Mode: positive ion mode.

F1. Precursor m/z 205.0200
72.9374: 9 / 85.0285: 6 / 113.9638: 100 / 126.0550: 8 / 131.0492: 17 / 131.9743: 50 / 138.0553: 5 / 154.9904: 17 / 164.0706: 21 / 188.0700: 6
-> Likely inorganic or metal-containing ion. This scan alone may not settle the call. Elutes at 5.5 min.

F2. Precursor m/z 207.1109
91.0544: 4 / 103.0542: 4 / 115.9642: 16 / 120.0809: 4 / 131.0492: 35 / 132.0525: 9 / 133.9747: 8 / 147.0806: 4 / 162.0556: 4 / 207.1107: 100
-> By mass alone: 103.0542 C8H7+. Elutes at 5.5 min.

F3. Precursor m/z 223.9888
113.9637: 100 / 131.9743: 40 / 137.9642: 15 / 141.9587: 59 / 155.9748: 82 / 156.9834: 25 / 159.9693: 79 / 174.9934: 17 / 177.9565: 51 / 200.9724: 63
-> Likely inorganic or metal-containing ion. Elutes at 5.6 min.

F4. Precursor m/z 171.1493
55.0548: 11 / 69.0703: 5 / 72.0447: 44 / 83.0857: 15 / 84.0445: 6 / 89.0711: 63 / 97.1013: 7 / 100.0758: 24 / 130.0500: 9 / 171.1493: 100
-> [M+H]+ of C9H18N2O; a weak lead is 3-Cyclohexyl-1,1-dimethylurea, CN(C)C(=O)NC1CCCCC1 or something close to it. Elutes at 5.6 min.
Candidates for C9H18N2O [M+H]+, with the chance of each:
- 3-Cyclohexyl-1,1-dimethylurea, CN(C)C(=O)NC1CCCCC1 0.45
- not listed 0.55
Assigned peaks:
- 171.1493: C9H19N2O+ (precursor)
- 100.0758: C5H10NO+ loss of C4H9N
- 97.1013: C7H13+ loss of C2H6N2O
- 89.0711: C3H9N2O+ loss of C6H10
- 84.0445: C4H6NO+ loss of C5H13N
- 83.0857: C6H11+ loss of C3H8N2O
- 72.0447: C3H6NO+ loss of C6H13N
- 69.0703: C5H9+ loss of C4H10N2O
- 55.0548: C4H7+ loss of C5H12N2O

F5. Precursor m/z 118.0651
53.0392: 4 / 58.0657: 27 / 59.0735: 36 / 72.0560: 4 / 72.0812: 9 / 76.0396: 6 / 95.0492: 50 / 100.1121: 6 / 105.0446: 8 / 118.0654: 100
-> Composition C8H8N+; not identified further. Elutes at 5.6 min.

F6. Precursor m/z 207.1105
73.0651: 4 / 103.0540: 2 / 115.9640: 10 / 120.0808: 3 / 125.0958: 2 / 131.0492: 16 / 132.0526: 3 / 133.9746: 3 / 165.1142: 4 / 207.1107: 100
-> Tentative composition C9H16N2NaO2+. Another ion of the same compound would help confirm this. Elutes at 5.7 min.

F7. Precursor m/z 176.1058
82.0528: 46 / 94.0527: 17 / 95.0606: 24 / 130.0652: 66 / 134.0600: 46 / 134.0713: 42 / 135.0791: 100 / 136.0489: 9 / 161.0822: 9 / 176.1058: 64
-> Tentative composition C11H14NO+. This spectrum alone may not be enough to confirm it. Elutes at 5.8 min.

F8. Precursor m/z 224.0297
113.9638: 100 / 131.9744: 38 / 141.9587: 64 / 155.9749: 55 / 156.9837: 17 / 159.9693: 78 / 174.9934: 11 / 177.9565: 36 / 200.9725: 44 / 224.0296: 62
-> Likely inorganic or metal-containing ion. Elutes at 5.8 min.

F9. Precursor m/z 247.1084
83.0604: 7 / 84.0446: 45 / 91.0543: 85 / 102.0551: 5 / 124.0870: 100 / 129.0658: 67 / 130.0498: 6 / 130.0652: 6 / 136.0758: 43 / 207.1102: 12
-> Likely Antineoplaston A10, O=C1CCC(NC(=O)Cc2ccccc2)C(=O)N1 (C13H14N2O3, [M+H]+). Class: Carboxylic acids and derivatives. Elutes at 5.8 min.
Candidates, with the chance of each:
- Antineoplaston A10, O=C1CCC(NC(=O)Cc2ccccc2)C(=O)N1 as [M+H]+ 0.78
- Phenylacetylglutamine, NC(=O)CCC(NC(=O)Cc1ccccc1)C(=O)O as [M+H-H2O]+ 0.14
- not listed 0.08
Assigned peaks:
- 136.0758: C8H10NO+ (piece *NC(=O)Cc1ccccc1)
- 130.0652: C9H8N+ loss of C4H7NO3
- 130.0498: C5H8NO3+ loss of C8H7N
- 129.0658: C5H9N2O2+ (piece *NC1CCC(=O)NC1=O)
- 102.0551: C4H8NO2+ loss of C9H7NO
- 91.0543: C7H7+ benzyl/tropylium
- 84.0446: C4H6NO+ loss of C9H9NO2
- 83.0604: C4H7N2+ loss of C9H8O3

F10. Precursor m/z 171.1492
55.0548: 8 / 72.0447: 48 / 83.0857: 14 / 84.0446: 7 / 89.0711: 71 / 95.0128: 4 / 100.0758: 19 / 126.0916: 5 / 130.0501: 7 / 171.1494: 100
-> [M+H]+ of C9H18N2O; a weak lead is 3-Cyclohexyl-1,1-dimethylurea, CN(C)C(=O)NC1CCCCC1 or something close to it. Elutes at 5.8 min.
Candidates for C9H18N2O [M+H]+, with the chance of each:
- 3-Cyclohexyl-1,1-dimethylurea, CN(C)C(=O)NC1CCCCC1 0.46
- not listed 0.54
Assigned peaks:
- 171.1494: C9H19N2O+ (precursor)
- 126.0916: C7H12NO+ loss of C2H7N
- 100.0758: C5H10NO+ loss of C4H9N
- 89.0711: C3H9N2O+ loss of C6H10
- 84.0446: C4H6NO+ loss of C5H13N
- 83.0857: C6H11+ loss of C3H8N2O
- 72.0447: C3H6NO+ loss of C6H13N
- 55.0548: C4H7+ loss of C5H12N2O

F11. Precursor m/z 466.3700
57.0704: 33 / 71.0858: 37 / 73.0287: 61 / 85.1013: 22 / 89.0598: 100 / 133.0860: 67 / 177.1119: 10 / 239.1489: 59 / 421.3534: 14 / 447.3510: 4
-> By mass alone: 89.0598 C4H9O2+, 85.1013 C6H13+, 73.0287 C3H5O2+, 71.0858 C5H11+, 57.0704 C4H9+. Commonly read as 89.0598 (polyethylene glycol unit), though other structures fit. Elutes at 5.8 min.

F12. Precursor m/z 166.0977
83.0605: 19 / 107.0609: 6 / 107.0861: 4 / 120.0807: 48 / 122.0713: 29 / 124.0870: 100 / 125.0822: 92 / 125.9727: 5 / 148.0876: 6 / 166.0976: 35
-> C8H12N3O+; most likely C8H11N3O as [M+H]+. No structure assigned. Elutes at 5.9 min.
Candidates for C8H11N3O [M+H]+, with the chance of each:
- N-(2,5-dimethylpyrimidin-4-yl)acetamide, CC(=O)Nc1nc(C)ncc1C (in silico) 0.09
- CC(=O)Nc1cnc(C)nc1C (in silico) 0.04
- CC(=O)Nc1nc(C)cnc1C (in silico) 0.04
- not listed 0.83
Assigned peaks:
- 166.0976: C8H12N3O+ (precursor)
- 148.0876: C8H10N3+ loss of H2O
- 124.0870: C6H10N3+ loss of C2H2O
- 122.0713: C6H8N3+ loss of C2H4O
- 107.0609: C6H7N2+ loss of C2H5NO
- 83.0605: C4H7N2+ loss of C4H5NO

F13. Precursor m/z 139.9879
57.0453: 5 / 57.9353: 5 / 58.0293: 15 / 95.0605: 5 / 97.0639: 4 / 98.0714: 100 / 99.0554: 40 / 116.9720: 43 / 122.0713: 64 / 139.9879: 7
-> Unknown. Elutes at 5.9 min.

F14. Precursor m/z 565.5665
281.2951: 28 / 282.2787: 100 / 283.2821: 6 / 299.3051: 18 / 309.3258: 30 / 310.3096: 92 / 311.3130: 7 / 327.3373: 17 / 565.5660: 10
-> Likely N-[2-(hexadecanoylamino)ethyl]octadecanamide, CCCCCCCCCCCCCCCCCC(=O)NCCNC(=O)CCCCCCCCCCCCCCC or a close isomer (C36H72N2O2, [M+H]+). Class: Fatty Acyls. Elutes at 5.9 min.
Candidates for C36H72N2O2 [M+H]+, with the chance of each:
- N-[2-(hexadecanoylamino)ethyl]octadecanamide, CCCCCCCCCCCCCCCCCC(=O)NCCNC(=O)CCCCCCCCCCCCCCC 0.73
- not listed 0.27
Assigned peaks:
- 565.5660: C36H73N2O2+ (precursor)
- 327.3373: C20H43N2O+
- 310.3096: C20H40NO+
- 309.3258: C20H41N2+
- 299.3051: C18H39N2O+
- 282.2787: C18H36NO+
- 281.2951: C18H37N2+

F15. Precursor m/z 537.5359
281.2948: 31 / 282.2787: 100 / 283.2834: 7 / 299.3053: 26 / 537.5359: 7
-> [M+H]+ of C34H68N2O2; a weak lead is N-[2-(hexadecanoylamino)ethyl]hexadecanamide, CCCCCCCCCCCCCCCC(=O)NCCNC(=O)CCCCCCCCCCCCCCC or something close to it. Class: Fatty Acyls. Elutes at 5.9 min.
Candidates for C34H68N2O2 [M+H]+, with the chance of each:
- N-[2-(hexadecanoylamino)ethyl]hexadecanamide, CCCCCCCCCCCCCCCC(=O)NCCNC(=O)CCCCCCCCCCCCCCC 0.68
- not listed 0.32
Assigned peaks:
- 537.5359: C34H69N2O2+ (precursor)
- 299.3053: C18H39N2O+
- 282.2787: C18H36NO+
- 281.2948: C18H37N2+

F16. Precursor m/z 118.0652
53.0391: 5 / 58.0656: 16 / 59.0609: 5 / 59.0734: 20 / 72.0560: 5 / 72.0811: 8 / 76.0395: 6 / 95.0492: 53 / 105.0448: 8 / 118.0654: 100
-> Composition C8H8N+; not identified further. Elutes at 6.0 min.

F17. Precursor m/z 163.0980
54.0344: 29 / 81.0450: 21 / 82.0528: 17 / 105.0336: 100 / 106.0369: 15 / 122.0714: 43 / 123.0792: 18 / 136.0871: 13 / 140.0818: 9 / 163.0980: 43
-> Composition C8H11N4+; not identified further. Elutes at 6.0 min.
Assigned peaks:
- 163.0980: C8H11N4+ (precursor)
- 136.0871: C7H10N3+ loss of HCN
- 123.0792: C6H9N3+•
- 122.0714: C6H8N3+ loss of C2H3N
- 81.0450: C4H5N2+ loss of C4H6N2
- 54.0344: C3H4N+ loss of C5H7N3

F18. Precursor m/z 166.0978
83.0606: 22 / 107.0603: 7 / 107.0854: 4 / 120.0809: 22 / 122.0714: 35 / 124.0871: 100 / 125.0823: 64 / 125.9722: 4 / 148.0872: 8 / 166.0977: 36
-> C8H12N3O+; most likely C8H11N3O as [M+H]+. No structure assigned. Elutes at 6.0 min.
Candidates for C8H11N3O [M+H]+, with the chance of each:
- N-(2,5-dimethylpyrimidin-4-yl)acetamide, CC(=O)Nc1nc(C)ncc1C (in silico) 0.09
- CC(=O)Nc1cnc(C)nc1C (in silico) 0.04
- CC(=O)Nc1nc(C)cnc1C (in silico) 0.04
- not listed 0.83
Assigned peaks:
- 166.0977: C8H12N3O+ (precursor)
- 148.0872: C8H10N3+ loss of H2O
- 124.0871: C6H10N3+ loss of C2H2O
- 122.0714: C6H8N3+ loss of C2H4O
- 107.0603: C6H7N2+ loss of C2H5NO
- 83.0606: C4H7N2+ loss of C4H5NO

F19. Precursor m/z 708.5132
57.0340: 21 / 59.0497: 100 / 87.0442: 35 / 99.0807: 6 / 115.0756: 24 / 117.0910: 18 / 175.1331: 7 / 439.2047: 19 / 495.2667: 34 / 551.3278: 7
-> By mass alone: 115.0756 C6H11O2+, 99.0807 C6H11O+, 87.0442 C4H7O2+, 59.0497 C3H7O+, 57.0340 C3H5O+. Elutes at 6.1 min.

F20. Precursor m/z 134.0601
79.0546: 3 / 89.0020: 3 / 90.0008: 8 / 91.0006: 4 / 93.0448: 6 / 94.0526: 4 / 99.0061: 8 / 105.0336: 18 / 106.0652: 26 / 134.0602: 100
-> C8H8NO+; most likely C8H7NO as [M+H]+. No structure assigned. Elutes at 6.1 min.
Candidates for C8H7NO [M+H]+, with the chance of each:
- 2-Oxindole, O=C1Cc2ccccc2N1 0.31
- Isoindolin-1-one, OC1=NCc2ccccc21 0.10
- 3-hydroxyindole, Oc1c[nH]c2ccccc12 0.09
- not listed 0.50
Assigned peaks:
- 134.0602: C8H8NO+ (precursor)
- 106.0652: C7H8N+ loss of CO
- 105.0336: C7H5O+ loss of CH3N
- 79.0546: C6H7+ loss of C2HNO

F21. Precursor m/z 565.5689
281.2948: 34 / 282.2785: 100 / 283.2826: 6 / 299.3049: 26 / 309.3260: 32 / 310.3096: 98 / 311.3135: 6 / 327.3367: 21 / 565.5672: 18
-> Likely N-[2-(hexadecanoylamino)ethyl]octadecanamide, CCCCCCCCCCCCCCCCCC(=O)NCCNC(=O)CCCCCCCCCCCCCCC or a close isomer (C36H72N2O2, [M+H]+). Class: Fatty Acyls. Elutes at 6.1 min.
Candidates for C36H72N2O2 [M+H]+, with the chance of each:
- N-[2-(hexadecanoylamino)ethyl]octadecanamide, CCCCCCCCCCCCCCCCCC(=O)NCCNC(=O)CCCCCCCCCCCCCCC 0.73
- not listed 0.27
Assigned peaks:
- 565.5672: C36H73N2O2+ (precursor)
- 327.3367: C20H43N2O+
- 310.3096: C20H40NO+
- 309.3260: C20H41N2+
- 299.3049: C18H39N2O+
- 282.2785: C18H36NO+
- 281.2948: C18H37N2+

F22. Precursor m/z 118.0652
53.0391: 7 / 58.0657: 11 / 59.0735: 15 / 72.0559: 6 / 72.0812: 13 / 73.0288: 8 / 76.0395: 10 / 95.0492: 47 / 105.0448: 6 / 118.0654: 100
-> Composition C8H8N+; not identified further. Elutes at 6.2 min.

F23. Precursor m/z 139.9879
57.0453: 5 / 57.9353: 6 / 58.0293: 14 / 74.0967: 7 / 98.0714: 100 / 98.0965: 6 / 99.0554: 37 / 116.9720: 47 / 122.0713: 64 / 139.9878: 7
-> Unassigned. Elutes at 6.2 min.

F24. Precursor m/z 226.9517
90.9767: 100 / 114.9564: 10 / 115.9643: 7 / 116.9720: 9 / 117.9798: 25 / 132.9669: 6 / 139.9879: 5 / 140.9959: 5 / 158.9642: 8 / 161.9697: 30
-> Likely inorganic or metal-containing ion. Elutes at 6.2 min.

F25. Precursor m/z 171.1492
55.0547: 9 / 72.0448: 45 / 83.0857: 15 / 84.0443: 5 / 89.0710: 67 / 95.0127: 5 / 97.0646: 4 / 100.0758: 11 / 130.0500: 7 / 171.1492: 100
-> [M+H]+ of C9H18N2O; a weak lead is 3-Cyclohexyl-1,1-dimethylurea, CN(C)C(=O)NC1CCCCC1 or something close to it. Elutes at 6.2 min.
Candidates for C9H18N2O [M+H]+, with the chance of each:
- 3-Cyclohexyl-1,1-dimethylurea, CN(C)C(=O)NC1CCCCC1 0.46
- not listed 0.54
Assigned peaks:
- 171.1492: C9H19N2O+ (precursor)
- 100.0758: C5H10NO+ loss of C4H9N
- 97.0646: C6H9O+ loss of C3H10N2
- 89.0710: C3H9N2O+ loss of C6H10
- 84.0443: C4H6NO+ loss of C5H13N
- 83.0857: C6H11+ loss of C3H8N2O
- 72.0448: C3H6NO+ loss of C6H13N
- 55.0547: C4H7+ loss of C5H12N2O

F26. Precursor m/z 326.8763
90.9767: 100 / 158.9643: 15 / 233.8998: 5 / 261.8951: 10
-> Likely inorganic or metal-containing ion. Elutes at 6.2 min.

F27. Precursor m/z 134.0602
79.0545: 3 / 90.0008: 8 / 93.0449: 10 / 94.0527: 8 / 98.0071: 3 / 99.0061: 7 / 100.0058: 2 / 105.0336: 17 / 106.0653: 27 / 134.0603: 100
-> C8H8NO+; most likely C8H7NO as [M+H]+. No structure assigned. Elutes at 6.3 min.
Candidates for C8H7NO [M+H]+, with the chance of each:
- 2-Oxindole, O=C1Cc2ccccc2N1 0.31
- Isoindolin-1-one, OC1=NCc2ccccc21 0.10
- 3-hydroxyindole, Oc1c[nH]c2ccccc12 0.09
- not listed 0.50
Assigned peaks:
- 134.0603: C8H8NO+ (precursor)
- 106.0653: C7H8N+ loss of CO
- 105.0336: C7H5O+ loss of CH3N
- 79.0545: C6H7+ loss of C2HNO

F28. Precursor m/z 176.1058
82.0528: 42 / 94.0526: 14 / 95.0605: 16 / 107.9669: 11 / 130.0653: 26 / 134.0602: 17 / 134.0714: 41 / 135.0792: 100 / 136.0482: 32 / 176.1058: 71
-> Tentative composition C11H14NO+. This spectrum alone may not be enough to confirm it. Elutes at 6.3 min.

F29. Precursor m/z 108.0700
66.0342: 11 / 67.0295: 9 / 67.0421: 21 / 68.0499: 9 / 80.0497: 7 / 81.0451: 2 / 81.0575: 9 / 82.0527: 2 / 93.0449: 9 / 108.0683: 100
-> By mass alone: 93.0449 C5H5N2+, 81.0451 C4H5N2+, 80.0497 C5H6N+, 68.0499 C4H6N+, 67.0295 C3H3N2+, 66.0342 C4H4N+. Elutes at 6.3 min.

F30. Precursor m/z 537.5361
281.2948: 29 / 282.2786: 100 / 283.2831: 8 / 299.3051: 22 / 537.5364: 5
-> [M+H]+ of C34H68N2O2; a weak lead is N-[2-(hexadecanoylamino)ethyl]hexadecanamide, CCCCCCCCCCCCCCCC(=O)NCCNC(=O)CCCCCCCCCCCCCCC or something close to it. Class: Fatty Acyls. Elutes at 6.3 min.
Candidates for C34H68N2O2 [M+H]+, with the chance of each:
- N-[2-(hexadecanoylamino)ethyl]hexadecanamide, CCCCCCCCCCCCCCCC(=O)NCCNC(=O)CCCCCCCCCCCCCCC 0.68
- not listed 0.32
Assigned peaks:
- 537.5364: C34H69N2O2+ (precursor)
- 299.3051: C18H39N2O+
- 282.2786: C18H36NO+
- 281.2948: C18H37N2+

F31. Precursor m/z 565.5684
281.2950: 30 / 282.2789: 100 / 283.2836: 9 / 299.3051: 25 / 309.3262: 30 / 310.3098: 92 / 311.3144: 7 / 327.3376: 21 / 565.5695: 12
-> Likely N-[2-(hexadecanoylamino)ethyl]octadecanamide, CCCCCCCCCCCCCCCCCC(=O)NCCNC(=O)CCCCCCCCCCCCCCC or a close isomer (C36H72N2O2, [M+H]+). Class: Fatty Acyls. Elutes at 6.3 min.
Candidates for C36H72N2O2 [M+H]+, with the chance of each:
- N-[2-(hexadecanoylamino)ethyl]octadecanamide, CCCCCCCCCCCCCCCCCC(=O)NCCNC(=O)CCCCCCCCCCCCCCC 0.73
- not listed 0.27
Assigned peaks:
- 565.5695: C36H73N2O2+ (precursor)
- 327.3376: C20H43N2O+
- 310.3098: C20H40NO+
- 309.3262: C20H41N2+
- 299.3051: C18H39N2O+
- 282.2789: C18H36NO+
- 281.2950: C18H37N2+

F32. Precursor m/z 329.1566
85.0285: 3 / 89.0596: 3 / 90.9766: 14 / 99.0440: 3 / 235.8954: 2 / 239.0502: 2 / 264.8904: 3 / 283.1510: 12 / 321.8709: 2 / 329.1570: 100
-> Tentative composition C14H26NaO7+. Another ion of the same compound would help confirm this. Elutes at 6.3 min.

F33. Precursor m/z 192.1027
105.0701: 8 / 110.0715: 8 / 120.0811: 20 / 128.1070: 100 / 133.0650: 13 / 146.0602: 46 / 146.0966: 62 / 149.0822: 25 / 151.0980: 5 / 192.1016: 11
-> Composition C11H14NO2+; not identified further. Elutes at 6.4 min.
Assigned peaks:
- 192.1016: C11H14NO2+ (precursor)
- 146.0966: C10H12N+ loss of CH2O2
- 146.0602: C9H8NO+ loss of C2H6O
- 133.0650: C9H9O+ loss of C2H5NO
- 120.0811: C8H10N+ loss of C3H4O2
- 105.0701: C8H9+ loss of C3H5NO2

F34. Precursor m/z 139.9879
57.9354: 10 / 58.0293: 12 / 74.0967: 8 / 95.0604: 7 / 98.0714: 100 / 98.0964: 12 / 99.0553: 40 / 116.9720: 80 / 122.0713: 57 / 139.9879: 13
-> No confident match or formula. Elutes at 6.4 min.

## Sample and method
Sample origin: Homo sapiens
Instrument: Q Exactive
Preparation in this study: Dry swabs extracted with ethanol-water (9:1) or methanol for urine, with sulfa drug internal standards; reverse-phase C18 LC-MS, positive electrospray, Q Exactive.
Method: C18 positive ESI, Q Exactive
Material: urine
Extract: methanol
Clinical group: healthy
Title: Amerindians UrbanizationGradient
Repository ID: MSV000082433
